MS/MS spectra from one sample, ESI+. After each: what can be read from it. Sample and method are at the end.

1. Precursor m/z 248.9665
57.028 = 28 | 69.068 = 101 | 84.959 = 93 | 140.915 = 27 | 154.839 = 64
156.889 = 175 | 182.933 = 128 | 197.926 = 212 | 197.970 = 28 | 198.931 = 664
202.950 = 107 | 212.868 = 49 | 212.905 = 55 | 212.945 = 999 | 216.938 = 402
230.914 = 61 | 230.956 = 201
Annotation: Reads as inorganic or metal-containing ion. tR 22.5 min.

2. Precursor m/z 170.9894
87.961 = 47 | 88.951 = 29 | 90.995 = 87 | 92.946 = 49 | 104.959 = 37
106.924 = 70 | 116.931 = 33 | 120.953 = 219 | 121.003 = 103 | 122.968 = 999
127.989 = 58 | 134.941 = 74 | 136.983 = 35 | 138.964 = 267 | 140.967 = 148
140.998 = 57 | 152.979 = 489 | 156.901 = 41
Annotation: Reads as inorganic or metal-containing ion. tR 22.5 min.

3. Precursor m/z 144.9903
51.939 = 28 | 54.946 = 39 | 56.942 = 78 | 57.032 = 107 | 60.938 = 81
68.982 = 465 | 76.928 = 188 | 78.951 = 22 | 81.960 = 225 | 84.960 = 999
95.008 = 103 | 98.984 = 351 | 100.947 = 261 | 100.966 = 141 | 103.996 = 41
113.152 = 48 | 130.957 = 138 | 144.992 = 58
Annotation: Reads as inorganic or metal-containing ion. tR 22.3 min.

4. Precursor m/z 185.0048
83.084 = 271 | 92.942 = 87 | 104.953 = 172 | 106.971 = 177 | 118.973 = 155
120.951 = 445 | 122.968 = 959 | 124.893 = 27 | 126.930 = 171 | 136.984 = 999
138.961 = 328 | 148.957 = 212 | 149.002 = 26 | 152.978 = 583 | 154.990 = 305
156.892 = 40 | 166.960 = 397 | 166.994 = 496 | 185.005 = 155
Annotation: Reads as inorganic or metal-containing ion. tR 22.4 min.

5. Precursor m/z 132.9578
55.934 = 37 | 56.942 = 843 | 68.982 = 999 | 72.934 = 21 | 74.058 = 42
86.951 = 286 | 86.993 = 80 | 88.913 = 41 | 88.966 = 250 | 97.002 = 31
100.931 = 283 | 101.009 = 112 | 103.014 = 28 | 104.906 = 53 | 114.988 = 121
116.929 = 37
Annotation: Reads as inorganic or metal-containing ion. tR 22.5 min.

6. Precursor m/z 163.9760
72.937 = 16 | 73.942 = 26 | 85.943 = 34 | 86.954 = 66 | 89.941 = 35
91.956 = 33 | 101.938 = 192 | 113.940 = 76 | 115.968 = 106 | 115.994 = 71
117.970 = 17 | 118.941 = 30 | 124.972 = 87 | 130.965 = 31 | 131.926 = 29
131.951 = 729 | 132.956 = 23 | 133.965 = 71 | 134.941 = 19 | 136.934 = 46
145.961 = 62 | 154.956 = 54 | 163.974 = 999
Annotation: Reads as inorganic or metal-containing ion. tR 22.3 min.

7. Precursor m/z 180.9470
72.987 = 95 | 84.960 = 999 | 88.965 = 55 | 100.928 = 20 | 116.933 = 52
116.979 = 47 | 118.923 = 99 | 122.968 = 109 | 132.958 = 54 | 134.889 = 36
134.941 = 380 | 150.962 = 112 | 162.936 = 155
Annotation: Reads as inorganic or metal-containing ion. tR 22.7 min.

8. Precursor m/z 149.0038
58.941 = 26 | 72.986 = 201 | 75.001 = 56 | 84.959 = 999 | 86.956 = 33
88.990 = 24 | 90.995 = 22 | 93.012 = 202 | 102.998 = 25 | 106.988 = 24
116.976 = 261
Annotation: Reads as inorganic or metal-containing ion. tR 22.2 min.

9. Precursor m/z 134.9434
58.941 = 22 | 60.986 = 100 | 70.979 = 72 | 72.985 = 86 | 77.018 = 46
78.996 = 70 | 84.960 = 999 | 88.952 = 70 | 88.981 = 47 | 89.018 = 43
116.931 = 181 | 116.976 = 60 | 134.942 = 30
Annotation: Reads as inorganic or metal-containing ion. tR 22.6 min.

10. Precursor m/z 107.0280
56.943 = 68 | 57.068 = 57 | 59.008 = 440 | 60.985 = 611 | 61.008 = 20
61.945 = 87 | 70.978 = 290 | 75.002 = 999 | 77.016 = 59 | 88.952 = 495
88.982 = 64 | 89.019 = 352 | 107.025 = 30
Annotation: Precursor loses CH4O to 75.002, C2H6O to 60.985. No formula scored well. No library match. tR 22.2 min.

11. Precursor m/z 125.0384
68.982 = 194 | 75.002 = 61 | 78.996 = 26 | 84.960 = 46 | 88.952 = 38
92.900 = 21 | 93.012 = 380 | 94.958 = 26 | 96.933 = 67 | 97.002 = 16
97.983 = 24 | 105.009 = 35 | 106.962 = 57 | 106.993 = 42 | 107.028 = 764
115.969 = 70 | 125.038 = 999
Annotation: Probably not a sample metabolite as such: aluminium adduct ion, AlC2H10O4+. tR 22.4 min.

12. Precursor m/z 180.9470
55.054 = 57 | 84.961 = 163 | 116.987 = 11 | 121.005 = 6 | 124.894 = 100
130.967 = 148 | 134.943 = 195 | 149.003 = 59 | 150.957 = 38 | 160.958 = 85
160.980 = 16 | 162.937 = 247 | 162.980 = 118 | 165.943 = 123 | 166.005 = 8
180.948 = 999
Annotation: Reads as inorganic or metal-containing ion. A better scan would help confirm this. tR 22.2 min.

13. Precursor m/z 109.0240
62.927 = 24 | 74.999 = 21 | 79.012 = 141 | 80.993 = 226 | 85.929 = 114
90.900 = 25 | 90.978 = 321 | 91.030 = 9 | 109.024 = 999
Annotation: Precursor loses C2H4 to 80.993, CH2O to 79.012. No formula scored well. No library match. tR 22.7 min.

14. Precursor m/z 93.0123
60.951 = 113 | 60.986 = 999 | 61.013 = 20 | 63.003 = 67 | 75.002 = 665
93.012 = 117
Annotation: Ion CH5N2OS+, likely [M+H]+ of CH4N2OS; structure open. tR 22.4 min.
Chance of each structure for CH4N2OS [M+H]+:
hydroxythiourea, NC(=S)NO (0.07)
diazenyl-methyl-oxidosulfanium, C[S+]([O-])N=N (0.07)
hydroxy (1E)-N-aminomethanimidothioate, NN=CSO (0.04)
hydroxy carbamimidothioate, N=C(N)SO (0.03)
methoxysulfanyldiazene, COSN=N (0.03)
something else (0.76)

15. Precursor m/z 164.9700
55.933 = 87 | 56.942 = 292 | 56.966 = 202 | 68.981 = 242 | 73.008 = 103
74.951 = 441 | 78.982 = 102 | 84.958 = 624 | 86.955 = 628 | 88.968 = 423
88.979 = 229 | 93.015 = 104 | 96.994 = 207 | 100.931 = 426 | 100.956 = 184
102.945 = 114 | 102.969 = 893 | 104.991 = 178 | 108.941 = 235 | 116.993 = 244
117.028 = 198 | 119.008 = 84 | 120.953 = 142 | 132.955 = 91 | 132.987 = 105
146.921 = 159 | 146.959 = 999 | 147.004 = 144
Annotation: Reads as inorganic or metal-containing ion. tR 22.5 min.

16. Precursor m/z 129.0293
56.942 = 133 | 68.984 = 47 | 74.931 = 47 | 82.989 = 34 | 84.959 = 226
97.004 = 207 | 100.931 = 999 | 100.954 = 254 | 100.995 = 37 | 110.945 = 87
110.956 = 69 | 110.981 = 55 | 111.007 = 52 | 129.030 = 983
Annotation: Reads as inorganic or metal-containing ion. tR 22.7 min.

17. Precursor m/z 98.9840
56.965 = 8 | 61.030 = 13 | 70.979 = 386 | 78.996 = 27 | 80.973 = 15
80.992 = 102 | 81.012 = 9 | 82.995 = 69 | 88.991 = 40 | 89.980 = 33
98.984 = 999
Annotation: Reads as inorganic or metal-containing ion. A better scan would help confirm this. tR 22.4 min.

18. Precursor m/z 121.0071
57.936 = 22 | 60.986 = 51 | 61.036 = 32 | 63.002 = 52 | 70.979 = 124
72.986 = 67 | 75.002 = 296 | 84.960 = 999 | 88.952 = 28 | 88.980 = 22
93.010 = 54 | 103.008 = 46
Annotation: Reads as inorganic or metal-containing ion. tR 22.3 min.

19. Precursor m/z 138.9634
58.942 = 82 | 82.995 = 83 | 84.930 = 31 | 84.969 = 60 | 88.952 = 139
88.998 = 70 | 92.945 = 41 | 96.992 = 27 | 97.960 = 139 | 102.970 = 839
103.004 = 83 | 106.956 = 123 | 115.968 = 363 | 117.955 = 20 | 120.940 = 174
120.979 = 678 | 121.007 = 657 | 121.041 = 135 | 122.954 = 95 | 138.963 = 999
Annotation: Reads as inorganic or metal-containing ion. tR 22.6 min.

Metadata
Organism or sample type: Mus musculus
Acquired on: 6545 Q-TOF LC/MS
Preparation in this study: BALF extracted with chloroform-methanol-water (1:3:1); LC-MS/MS on Agilent 6545 Q-TOF, Poroshell 120 SB-C18 column (2.1x100 mm, 2.7 um), positive mode.
Health: ARDS model
Material: bronchoalveolar lavage fluid
Extract: chloroform-methanol-water (1:3:1)
Latitude and longitude as deposited: 40.00 N, 83.02 W
Treatment: sham (no EV treatment)
Study: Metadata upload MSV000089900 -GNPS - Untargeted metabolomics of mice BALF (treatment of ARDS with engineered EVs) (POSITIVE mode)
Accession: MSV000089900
